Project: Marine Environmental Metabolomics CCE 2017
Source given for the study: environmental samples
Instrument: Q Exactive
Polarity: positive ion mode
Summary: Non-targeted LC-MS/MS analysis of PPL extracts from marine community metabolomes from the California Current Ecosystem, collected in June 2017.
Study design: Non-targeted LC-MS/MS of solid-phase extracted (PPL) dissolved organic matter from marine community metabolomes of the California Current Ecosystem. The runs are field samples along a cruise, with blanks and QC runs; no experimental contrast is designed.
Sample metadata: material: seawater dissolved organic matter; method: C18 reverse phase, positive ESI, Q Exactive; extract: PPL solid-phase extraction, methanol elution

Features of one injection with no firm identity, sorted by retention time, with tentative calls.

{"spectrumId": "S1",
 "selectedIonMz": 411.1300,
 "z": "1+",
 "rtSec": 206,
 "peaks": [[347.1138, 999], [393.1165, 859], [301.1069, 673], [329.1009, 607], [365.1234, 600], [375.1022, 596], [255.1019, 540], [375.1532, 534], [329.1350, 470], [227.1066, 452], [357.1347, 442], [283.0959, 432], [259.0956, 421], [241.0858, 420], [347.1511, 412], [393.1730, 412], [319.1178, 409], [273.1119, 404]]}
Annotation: Mass differences fit HCl to 375.1532, CH2O2 + H2O to 347.1138. Formula: undetermined. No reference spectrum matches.

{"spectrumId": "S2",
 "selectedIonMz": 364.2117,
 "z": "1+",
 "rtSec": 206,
 "peaks": [[364.2138, 999, "precursor"], [332.1853, 201, "C19H26NO4+ (CH4O lost)"], [346.1315, 42], [318.1392, 29], [346.1687, 24], [328.1215, 23], [346.2029, 23, "C20H28NO4+ (H2O lost)"], [124.1124, 22, "C8H14N+"], [314.1754, 18, "C19H24NO3+ (CH6O2 lost)"], [347.1620, 17], [300.1278, 16], [320.2232, 15, "C19H30NO3+ (CO2 lost)"], [311.1129, 15], [347.1209, 14], [346.0962, 13], [346.2407, 9], [329.1177, 9], [318.2074, 9, "C19H28NO3+ (CH2O2 lost)"]]}
Annotation: Ion formula probably C20H30NO5+.

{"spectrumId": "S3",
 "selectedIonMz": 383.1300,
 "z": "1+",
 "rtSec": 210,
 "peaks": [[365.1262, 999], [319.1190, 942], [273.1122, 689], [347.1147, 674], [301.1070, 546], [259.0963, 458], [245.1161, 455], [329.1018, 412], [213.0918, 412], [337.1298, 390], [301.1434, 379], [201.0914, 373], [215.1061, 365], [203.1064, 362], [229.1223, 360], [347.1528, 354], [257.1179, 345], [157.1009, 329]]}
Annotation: Probably not a sample metabolite as such: calcium adduct ion, CaC18H28O4Cl+.

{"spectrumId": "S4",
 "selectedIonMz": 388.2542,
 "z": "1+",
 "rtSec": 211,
 "peaks": [[89.0598, 999, "C4H9O2+"], [133.0860, 681, "C6H13O3+"], [371.2278, 220, "C16H35O9+ (NH3 lost)"], [177.1123, 188, "C8H17O4+"], [353.1220, 62], [335.1164, 48], [307.1205, 46], [283.1754, 38], [87.0440, 37], [289.1093, 35], [371.1325, 28], [221.1400, 26], [327.2050, 23], [325.1323, 23], [107.0706, 22]]}
Annotation: Likely Octaethylene glycol, OCCOCCOCCOCCOCCOCCOCCOCCO (C16H34O9, [M+NH4]+).
Ranked candidates for C16H34O9 [M+NH4]+: Octaethylene glycol, OCCOCCOCCOCCOCCOCCOCCOCCO, p=0.90; something else, p=0.10

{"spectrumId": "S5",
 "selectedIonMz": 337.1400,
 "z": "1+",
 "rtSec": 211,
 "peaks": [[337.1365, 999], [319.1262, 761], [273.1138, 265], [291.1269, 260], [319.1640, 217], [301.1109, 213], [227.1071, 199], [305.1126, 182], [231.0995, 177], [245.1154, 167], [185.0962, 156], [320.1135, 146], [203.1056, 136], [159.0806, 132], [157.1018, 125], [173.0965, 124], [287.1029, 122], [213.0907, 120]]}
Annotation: Mass differences fit NH3 to 320.1135. By mass alone: 157.1018 C12H13+. Formula: undetermined. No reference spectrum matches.

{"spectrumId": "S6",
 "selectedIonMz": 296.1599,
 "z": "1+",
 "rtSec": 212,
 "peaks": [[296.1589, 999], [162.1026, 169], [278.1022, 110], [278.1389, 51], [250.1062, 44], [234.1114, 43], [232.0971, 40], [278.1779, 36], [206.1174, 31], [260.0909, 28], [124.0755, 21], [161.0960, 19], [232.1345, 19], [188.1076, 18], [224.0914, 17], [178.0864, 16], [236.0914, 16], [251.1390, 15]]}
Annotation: By mass alone: 162.1026 C9H12N3+, 124.0755 C7H10NO+. Formula: undetermined. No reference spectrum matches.

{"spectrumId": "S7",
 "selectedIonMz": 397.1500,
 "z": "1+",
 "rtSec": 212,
 "peaks": [[379.1466, 999], [397.1509, 926, "precursor"], [361.1309, 791], [315.1229, 713, "C18H19O5+ (CH6O4 lost)"], [333.1353, 678], [379.1043, 594], [287.1272, 573, "C17H19O4+"], [287.0916, 539, "C16H15O5+"], [343.1187, 511, "C19H19O6+ (3 H2O lost)"], [269.1171, 486, "C17H17O3+"], [297.1115, 465, "C18H17O4+"], [333.0982, 451, "C17H17O7+ (C2H8O2 lost)"], [351.1481, 441], [243.1013, 422, "C15H15O3+"], [213.0907, 414, "C14H13O2+"], [305.1018, 413, "C16H17O6+ (C3H8O3 lost)"], [199.1124, 407, "C14H15O+"], [351.1070, 398, "C17H19O8+ (C2H6O lost)"]]}
Annotation: Likely formula C19H24O9 ([M+H]+, ion C19H25O9+).

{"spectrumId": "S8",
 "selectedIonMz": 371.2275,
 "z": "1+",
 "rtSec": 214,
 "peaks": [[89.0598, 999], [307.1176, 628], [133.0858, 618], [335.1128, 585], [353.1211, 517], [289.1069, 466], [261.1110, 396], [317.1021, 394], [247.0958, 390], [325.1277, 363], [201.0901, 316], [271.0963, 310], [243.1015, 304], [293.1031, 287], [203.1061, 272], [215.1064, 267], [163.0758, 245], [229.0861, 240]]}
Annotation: Ion formula probably C16H35O9+. A better scan would help confirm this. Much of the strong signal is not assigned to this ion.

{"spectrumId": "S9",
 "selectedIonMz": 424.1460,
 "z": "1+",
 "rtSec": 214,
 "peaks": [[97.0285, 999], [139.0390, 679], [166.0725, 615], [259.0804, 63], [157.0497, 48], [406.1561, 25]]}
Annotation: Ranked ion formulas (unconfirmed): C17H22N5O8+, score 0.56. The first would be C17H21N5O8 as [M+H]+. If C17H22N5O8+: main product ions: 166.0725 C6H8N5O+, 157.0497 C7H9O4+, 139.0390 C7H7O3+, 97.0285 C5H5O2+. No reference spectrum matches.

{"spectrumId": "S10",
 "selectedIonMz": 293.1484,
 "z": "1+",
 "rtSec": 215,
 "peaks": [[293.1497, 999, "precursor"], [275.1382, 225, "C15H19N2O3+ (H2O lost)"], [190.0862, 115, "C11H12NO2+"], [248.1277, 110, "C14H18NO3+ (CH3NO lost)"], [261.1231, 109, "C14H17N2O3+ (CH4O lost)"], [152.0708, 83, "C8H10NO2+"], [247.1475, 81], [276.1225, 68, "C15H18NO4+ (NH3 lost)"], [275.0997, 57], [230.1178, 50, "C14H16NO2+ (CH5NO2 lost)"], [229.1232, 47], [204.1386, 46, "C13H18NO+ (C2H3NO3 lost)"], [202.1242, 46], [157.1012, 44, "C12H13+"], [187.1112, 42, "C13H15O+"], [204.1019, 42, "C12H14NO2+ (C3H7NO2 lost)"], [124.0755, 42, "C7H10NO+"], [201.0897, 41]]}
Annotation: Likely formula C15H20N2O4 ([M+H]+, ion C15H21N2O4+).
Ranked candidates for C15H20N2O4 [M+H]+: Bripiodionen, CC(C)C1OC(=C2C(=O)C(CC(N)=O)N=C2O)C=CC1C, p=0.06; Epiderstatin, CC1CC(C)C(O)=NC1=CC(=O)CC1CC(=O)N=C(O)C1, p=0.05; something else, p=0.89

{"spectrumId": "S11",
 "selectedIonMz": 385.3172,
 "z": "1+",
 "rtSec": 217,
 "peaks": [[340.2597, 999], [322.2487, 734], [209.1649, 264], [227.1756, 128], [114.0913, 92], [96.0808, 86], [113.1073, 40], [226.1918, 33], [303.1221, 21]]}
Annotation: Mass differences fit C2H7N to 340.2597. Ranked ion formulas (unconfirmed): C20H41N4O3+, score 0.72. The first would be C20H40N4O3 as [M+H]+. If C20H41N4O3+: assigned ions: 340.2597 C18H34N3O3+, 322.2487 C18H32N3O2+, 227.1756 C12H23N2O2+, 209.1649 C12H21N2O+, 114.0913 C6H12NO+, 113.1073 C6H13N2+, 96.0808 C6H10N+. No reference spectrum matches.

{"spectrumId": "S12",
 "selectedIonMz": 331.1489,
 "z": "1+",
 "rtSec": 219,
 "peaks": [[86.0601, 999, "C4H8NO+"], [104.0706, 953, "C4H10NO2+"], [200.0918, 854, "C9H14NO4+"], [87.0442, 402, "C4H7O2+"], [132.0293, 276, "C4H6NO4+"], [86.0965, 241, "C5H12N+"], [130.0652, 171, "C9H8N+"], [144.0289, 128, "C5H6NO4+"], [313.1650, 120], [89.0233, 95, "C3H5O3+"], [267.1233, 91], [249.1127, 67], [107.0856, 65, "C8H11+"], [218.1024, 64, "C9H16NO5+"], [183.1170, 54], [221.1162, 49], [177.0918, 49, "C11H13O2+"], [228.0851, 39]]}
Annotation: Likely formula C14H22N2O7 ([M+H]+, ion C14H23N2O7+).
Ranked candidates for C14H22N2O7 [M+H]+: CC(C)CC(NC(=O)C1OC1C(=O)O)C(=O)NCCCC(=O)O (in silico), p=0.10; CCC(C)C(NC(=O)C1OC1C(=O)O)C(=O)NCCCC(=O)O (in silico), p=0.05; something else, p=0.85

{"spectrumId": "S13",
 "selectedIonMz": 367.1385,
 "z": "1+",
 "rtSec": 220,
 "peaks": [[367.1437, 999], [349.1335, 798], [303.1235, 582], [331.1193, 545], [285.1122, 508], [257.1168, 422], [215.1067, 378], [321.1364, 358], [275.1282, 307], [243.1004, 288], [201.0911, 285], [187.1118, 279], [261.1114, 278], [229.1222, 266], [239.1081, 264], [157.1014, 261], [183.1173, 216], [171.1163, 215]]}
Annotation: Mass differences fit CH2O2 + H2O to 303.1235. By mass alone: 171.1163 C13H15+, 157.1014 C12H13+. Formula: undetermined. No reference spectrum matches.

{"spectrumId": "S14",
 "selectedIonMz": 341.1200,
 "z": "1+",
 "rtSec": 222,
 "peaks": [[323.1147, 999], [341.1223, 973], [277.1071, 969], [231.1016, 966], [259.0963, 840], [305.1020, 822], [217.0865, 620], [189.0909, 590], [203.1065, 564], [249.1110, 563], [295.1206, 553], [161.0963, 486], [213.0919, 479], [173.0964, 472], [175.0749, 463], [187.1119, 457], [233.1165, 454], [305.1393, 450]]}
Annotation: Probably not a sample metabolite as such: calcium adduct ion, CaC14H25N2O3S+.

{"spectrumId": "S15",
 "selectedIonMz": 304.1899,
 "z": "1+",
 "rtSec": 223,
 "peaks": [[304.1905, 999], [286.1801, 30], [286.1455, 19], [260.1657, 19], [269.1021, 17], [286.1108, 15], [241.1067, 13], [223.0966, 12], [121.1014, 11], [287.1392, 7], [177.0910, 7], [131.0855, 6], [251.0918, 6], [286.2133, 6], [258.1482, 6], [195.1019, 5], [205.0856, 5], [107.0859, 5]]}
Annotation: Mass differences fit H2O to 286.1801, C2H6O to 258.1482. By mass alone: 131.0855 C10H11+, 121.1014 C9H13+, 107.0859 C8H11+. Formula: undetermined. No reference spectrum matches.

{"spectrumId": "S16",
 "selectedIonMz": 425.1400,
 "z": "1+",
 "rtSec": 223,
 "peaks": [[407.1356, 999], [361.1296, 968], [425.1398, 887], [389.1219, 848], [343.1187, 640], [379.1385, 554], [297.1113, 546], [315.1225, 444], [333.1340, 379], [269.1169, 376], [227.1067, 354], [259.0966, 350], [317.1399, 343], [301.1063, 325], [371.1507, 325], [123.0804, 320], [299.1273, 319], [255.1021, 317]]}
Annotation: Probably not a sample metabolite as such: calcium adduct ion, CaC15H31NO8S+. A better scan would help confirm this.

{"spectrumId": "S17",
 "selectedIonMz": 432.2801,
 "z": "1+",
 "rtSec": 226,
 "peaks": [[89.0598, 999, "C4H9O2+"], [133.0860, 721, "C6H13O3+"], [415.2541, 197, "C18H39O10+ (NH3 lost)"], [177.1122, 176, "C8H17O4+"], [87.0442, 53, "C4H7O2+"], [333.1324, 36], [397.1490, 32], [351.1434, 28], [221.1380, 27], [361.1277, 27], [351.1076, 26], [327.2012, 24], [379.1396, 23], [107.0705, 23], [379.1012, 22], [371.2261, 21], [369.1171, 21]]}
Annotation: Likely Nonaethylene glycol, OCCOCCOCCOCCOCCOCCOCCOCCOCCO (C18H38O10, [M+NH4]+). Class: Organooxygen compounds.
Ranked candidates for C18H38O10 [M+NH4]+: Nonaethylene glycol, OCCOCCOCCOCCOCCOCCOCCOCCOCCO, p=0.87; something else, p=0.13

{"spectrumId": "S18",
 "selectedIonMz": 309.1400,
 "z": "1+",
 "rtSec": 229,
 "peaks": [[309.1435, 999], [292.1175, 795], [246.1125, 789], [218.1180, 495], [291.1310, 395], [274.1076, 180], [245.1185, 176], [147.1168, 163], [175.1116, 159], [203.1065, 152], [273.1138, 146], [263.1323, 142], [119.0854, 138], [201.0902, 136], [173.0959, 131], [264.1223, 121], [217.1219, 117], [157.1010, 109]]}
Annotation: By mass alone: 157.1010 C12H13+, 119.0854 C9H11+. Formula: undetermined. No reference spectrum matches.

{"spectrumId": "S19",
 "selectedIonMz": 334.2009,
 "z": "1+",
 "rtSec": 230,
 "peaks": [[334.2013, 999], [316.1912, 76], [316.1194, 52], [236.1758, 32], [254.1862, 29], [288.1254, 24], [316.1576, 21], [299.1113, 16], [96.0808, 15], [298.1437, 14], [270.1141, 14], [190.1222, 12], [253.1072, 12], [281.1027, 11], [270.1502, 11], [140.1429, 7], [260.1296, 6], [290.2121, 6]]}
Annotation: Likely formula C19H27NO4 ([M+H]+, ion C19H28NO4+).

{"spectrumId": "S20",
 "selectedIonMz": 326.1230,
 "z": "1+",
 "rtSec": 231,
 "peaks": [[266.1021, 999, "C13H16NO5+ (C2H4O2 lost)"], [248.0914, 757, "C13H14NO4+ (C2H6O3 lost)"], [308.1128, 638, "C15H18NO6+ (H2O lost)"], [326.1234, 569, "precursor"], [206.0812, 317, "C11H12NO3+"], [162.0912, 235, "C10H12NO+"], [280.1160, 224], [290.1039, 206], [281.1016, 201, "C14H17O6+ (CH3NO lost)"], [262.1092, 179], [308.1489, 174], [309.1352, 135], [308.1859, 120], [234.1117, 116, "C13H16NO3+ (C2H4O4 lost)"], [262.1446, 104], [290.1399, 102], [220.0976, 99, "C12H14NO3+"], [175.1120, 91, "C12H15O+"]]}
Annotation: [M+H]+ of C15H19NO7; a weak lead is O=C(O)CCCC(NC(Cc1ccc(O)cc1)C(=O)O)C(=O)O or something close to it.
Ranked candidates for C15H19NO7 [M+H]+: O=C(O)CCCC(NC(Cc1ccc(O)cc1)C(=O)O)C(=O)O, p=0.28; CC(=O)OC(C)C(NC(Cc1ccc(O)cc1)C(=O)O)C(=O)O, p=0.18; something else, p=0.54

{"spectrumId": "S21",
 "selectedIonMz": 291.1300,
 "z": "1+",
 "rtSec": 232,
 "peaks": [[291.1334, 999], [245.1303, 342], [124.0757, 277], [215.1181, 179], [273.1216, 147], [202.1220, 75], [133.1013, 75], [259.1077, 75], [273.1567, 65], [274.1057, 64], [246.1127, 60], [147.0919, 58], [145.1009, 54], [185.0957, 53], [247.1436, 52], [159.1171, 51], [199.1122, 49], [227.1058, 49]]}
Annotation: By mass alone: 147.0919 C9H11N2+, 133.1013 C10H13+, 124.0757 C7H10NO+. Formula: undetermined. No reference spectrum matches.

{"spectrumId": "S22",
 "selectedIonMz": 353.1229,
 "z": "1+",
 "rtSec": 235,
 "peaks": [[337.1318, 999], [291.1227, 915, "C16H19O5+ (CH2O3 lost)"], [319.1181, 799], [245.1164, 789, "C15H17O3+"], [273.1122, 742, "C16H17O4+ (CH4O4 lost)"], [231.1014, 532, "C14H15O3+"], [309.1341, 489, "C16H21O6+ (CO2 lost)"], [301.1069, 477], [263.1267, 468], [217.0858, 450, "C13H13O3+"], [227.1075, 438, "C15H15O2+"], [189.0909, 392, "C12H13O2+"], [203.1067, 388, "C13H15O2+"], [173.0962, 385, "C12H13O+"], [145.1013, 385, "C11H13+"], [199.1122, 370, "C14H15O+"], [157.1008, 366, "C12H13+"], [229.1215, 365, "C15H17O2+"]]}
Annotation: Likely formula C17H20O8 ([M+H]+, ion C17H21O8+). A better scan would help confirm this.

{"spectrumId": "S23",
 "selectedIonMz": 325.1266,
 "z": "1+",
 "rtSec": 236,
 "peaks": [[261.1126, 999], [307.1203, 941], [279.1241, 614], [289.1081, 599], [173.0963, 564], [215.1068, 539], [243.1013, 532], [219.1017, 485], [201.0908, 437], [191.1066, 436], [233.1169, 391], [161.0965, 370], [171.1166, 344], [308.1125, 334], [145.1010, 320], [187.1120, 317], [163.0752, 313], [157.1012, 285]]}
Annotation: By mass alone: 171.1166 C13H15+, 157.1012 C12H13+, 145.1010 C11H13+. Formula: undetermined. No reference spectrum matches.

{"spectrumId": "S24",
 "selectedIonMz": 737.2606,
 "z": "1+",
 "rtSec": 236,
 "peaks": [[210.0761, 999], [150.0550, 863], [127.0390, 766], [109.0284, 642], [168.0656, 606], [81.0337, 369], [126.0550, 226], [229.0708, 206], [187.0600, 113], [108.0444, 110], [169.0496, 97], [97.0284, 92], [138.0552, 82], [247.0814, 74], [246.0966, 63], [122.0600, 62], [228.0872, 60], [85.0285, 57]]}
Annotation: Ranked ion formulas (unconfirmed): C30H45N2O19+, score 0.60. The first would be C30H41NO19 as [M+NH4]+. If C30H45N2O19+: fragment formulas: 247.0814 C10H15O7+, 246.0966 C10H16NO6+, 229.0708 C10H13O6+, 228.0872 C10H14NO5+, 210.0761 C10H12NO4+, 187.0600 C8H11O5+, 169.0496 C8H9O4+, 168.0656 C8H10NO3+, 150.0550 C8H8NO2+, 138.0552 C7H8NO2+, 127.0390 C6H7O3+, 126.0550 C6H8NO2+, 122.0600 C7H8NO+, 109.0284 C6H5O2+, 108.0444 C6H6NO+, 97.0284 C5H5O2+, 85.0285 C4H5O2+, 81.0337 C5H5O+. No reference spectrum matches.

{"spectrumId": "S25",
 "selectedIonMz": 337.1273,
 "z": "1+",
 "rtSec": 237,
 "peaks": [[319.1225, 999], [273.1123, 837, "C16H17O4+ (CH2O2 + H2O lost)"], [291.1262, 643], [319.1595, 598], [245.1161, 544], [273.1464, 504], [255.1022, 494, "C16H15O3+ (CH6O4 lost)"], [301.1081, 486, "C17H17O5+ (2 H2O lost)"], [203.1057, 435], [199.1116, 423, "C14H15O+"], [231.1005, 415], [157.1012, 412, "C12H13+"], [227.1068, 403, "C15H15O2+"], [255.1374, 397], [301.1447, 367], [171.1171, 363, "C13H15+"], [217.1212, 360], [213.0909, 359, "C14H13O2+"]]}
Annotation: Ion formula probably C17H21O7+.
